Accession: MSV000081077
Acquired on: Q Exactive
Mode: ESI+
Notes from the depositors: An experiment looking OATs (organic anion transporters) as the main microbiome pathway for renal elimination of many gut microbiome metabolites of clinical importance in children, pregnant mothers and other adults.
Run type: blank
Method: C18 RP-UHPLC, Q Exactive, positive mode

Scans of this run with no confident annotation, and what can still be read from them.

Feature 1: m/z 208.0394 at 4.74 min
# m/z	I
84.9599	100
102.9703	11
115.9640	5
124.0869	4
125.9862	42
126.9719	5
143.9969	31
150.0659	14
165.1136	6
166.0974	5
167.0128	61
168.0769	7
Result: Likely calcium adduct ion: CaC7H10N3O2+. (p = 0.60)

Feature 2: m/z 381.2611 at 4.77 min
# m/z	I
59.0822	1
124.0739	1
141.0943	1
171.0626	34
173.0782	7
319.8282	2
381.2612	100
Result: C20H38NaO5+; most likely C20H38O5 as [M+Na]+. No structure assigned. This ion alone may not settle the call. (p = 0.74)

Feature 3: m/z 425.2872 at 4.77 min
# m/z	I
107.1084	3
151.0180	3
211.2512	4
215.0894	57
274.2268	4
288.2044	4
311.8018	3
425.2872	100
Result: C22H42NaO6+; most likely C22H42O6 as [M+Na]+. No structure assigned. A better scan would help confirm this. (p = 0.70)

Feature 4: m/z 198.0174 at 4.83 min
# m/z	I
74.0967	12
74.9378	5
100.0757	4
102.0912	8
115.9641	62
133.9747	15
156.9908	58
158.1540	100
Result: Unassigned.

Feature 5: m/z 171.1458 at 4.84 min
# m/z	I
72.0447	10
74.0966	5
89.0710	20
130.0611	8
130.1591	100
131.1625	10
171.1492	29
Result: No confident match or formula.

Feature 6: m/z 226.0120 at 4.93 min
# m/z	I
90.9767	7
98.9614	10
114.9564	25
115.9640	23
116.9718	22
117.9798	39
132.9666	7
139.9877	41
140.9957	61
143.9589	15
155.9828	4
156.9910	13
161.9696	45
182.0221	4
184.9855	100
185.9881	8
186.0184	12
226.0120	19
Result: Likely inorganic or metal-containing ion. (p = 0.80)

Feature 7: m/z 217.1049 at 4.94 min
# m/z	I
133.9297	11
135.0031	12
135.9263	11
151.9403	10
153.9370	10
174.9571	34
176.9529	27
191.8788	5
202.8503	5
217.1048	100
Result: Likely inorganic or metal-containing ion. (p = 0.80)

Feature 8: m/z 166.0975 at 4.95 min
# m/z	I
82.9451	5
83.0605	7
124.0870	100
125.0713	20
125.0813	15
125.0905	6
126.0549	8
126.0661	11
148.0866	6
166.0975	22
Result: Losses from the precursor: C2H2O to 124.0870. C8H12N3O+; most likely C8H11N3O as [M+H]+. No structure assigned. (p = 0.87).
Ranked candidates for C8H11N3O [M+H]+: N-(2,5-dimethylpyrimidin-4-yl)acetamide, CC(=O)Nc1nc(C)ncc1C (in silico), p=9% | CC(=O)Nc1cnc(C)nc1C (in silico), p=4% | CC(=O)Nc1nc(C)cnc1C (in silico), p=4% | other, p=83%
